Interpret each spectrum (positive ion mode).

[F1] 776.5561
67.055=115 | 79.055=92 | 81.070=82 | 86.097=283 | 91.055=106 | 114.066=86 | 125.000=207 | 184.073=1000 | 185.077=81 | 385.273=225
Tentative composition C45H79NO7P+. Likely class: Glycerophospholipids. Estimated probability 0.85. Observed at 295 s.
Fragment ions: 67.055 C5H7+; 79.055 C6H7+; 81.070 C6H9+; 86.097 C5H12N+; 91.055 C7H7+; 125.000 C2H6O4P+

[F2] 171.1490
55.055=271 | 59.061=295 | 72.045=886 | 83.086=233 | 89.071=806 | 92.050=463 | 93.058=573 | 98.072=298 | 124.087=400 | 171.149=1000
C9H19N2O+; most likely C9H18N2O as [M+H]+. No structure assigned. Estimated probability 0.75. Observed at 296 s.
Fragment ions: 55.055 C4H7+; 59.061 C2H7N2+; 72.045 C3H6NO+ loss of C6H13N; 83.086 C6H11+ loss of C3H8N2O; 89.071 C3H9N2O+ loss of C6H10; 92.050 C6H6N+ loss of C3H13NO; 93.058 C6H7N+•; 171.149 precursor

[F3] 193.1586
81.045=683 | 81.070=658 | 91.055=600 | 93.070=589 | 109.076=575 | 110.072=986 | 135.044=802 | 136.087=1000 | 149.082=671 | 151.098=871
Ion formula C13H21O+; adduct and structure open. This scan alone may not settle the call. Observed at 297 s.

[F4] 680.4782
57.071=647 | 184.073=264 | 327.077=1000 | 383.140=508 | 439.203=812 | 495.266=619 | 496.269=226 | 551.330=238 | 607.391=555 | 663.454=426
Tentative composition C42H67NO4P+. Estimated probability 0.85. Observed at 299 s.
Fragment ions: 57.071 C4H9+; 383.140 C22H24O4P+; 439.203 C26H32O4P+; 495.266 C30H40O4P+; 551.330 C34H48O4P+; 607.391 C38H56O4P+ loss of C4H11N; 663.454 C42H64O4P+ loss of NH3

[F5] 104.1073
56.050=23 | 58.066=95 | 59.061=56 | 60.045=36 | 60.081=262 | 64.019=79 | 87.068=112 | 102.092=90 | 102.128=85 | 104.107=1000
Tentative composition C5H14NO+. Observed at 300 s.

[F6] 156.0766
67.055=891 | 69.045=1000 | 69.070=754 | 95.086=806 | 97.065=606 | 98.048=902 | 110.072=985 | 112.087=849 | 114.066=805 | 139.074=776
C6H10N3O2+; most likely C6H9N3O2 as [M+H]+. No structure assigned. Estimated probability 0.71. Observed at 300 s.
Fragment ions: 67.055 C5H7+ loss of CH3N3O2; 69.045 C3H5N2+ loss of C3H5NO2; 69.070 C5H9+ loss of CHN3O2; 110.072 C5H8N3+ loss of CH2O2; 112.087 C5H10N3+ loss of CO2; 114.066 C4H8N3O+ loss of C2H2O; 139.074 C6H9N3O+•

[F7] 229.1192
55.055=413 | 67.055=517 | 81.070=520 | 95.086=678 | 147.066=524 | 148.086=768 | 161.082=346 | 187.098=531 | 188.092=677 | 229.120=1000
Tentative composition C11H13N6+. The call may need more than this one scan. Estimated probability 0.68. Observed at 301 s.
Fragment ions: 55.055 C4H7+; 67.055 C5H7+; 81.070 C6H9+; 95.086 C7H11+; 147.066 C7H7N4+ loss of C4H6N2; 148.086 C8H10N3+ loss of C3H3N3; 161.082 C8H9N4+ loss of C3H4N2; 187.098 C10H11N4+ loss of CH2N2; 229.120 precursor

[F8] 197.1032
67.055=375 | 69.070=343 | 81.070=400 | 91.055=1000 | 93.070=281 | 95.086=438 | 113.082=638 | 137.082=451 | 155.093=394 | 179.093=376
C8H13N4O2+; most likely C8H12N4O2 as [M+H]+. No structure assigned. This scan alone may not settle the call. Estimated probability 0.83. Observed at 302 s.
Fragment ions: 67.055 C5H7+; 69.070 C5H9+; 81.070 C6H9+; 113.082 C4H9N4+ loss of C4H4O2; 137.082 C6H9N4+ loss of C2H4O2; 155.093 C6H11N4O+ loss of C2H2O; 179.093 C8H11N4O+ loss of H2O

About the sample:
Organism: Mus musculus
Instrument: Q Exactive
Sample metadata: extract: dichloromethane-methanol (3:1); method: C8 column, positive mode, Q Exactive; material: heart slices
Project: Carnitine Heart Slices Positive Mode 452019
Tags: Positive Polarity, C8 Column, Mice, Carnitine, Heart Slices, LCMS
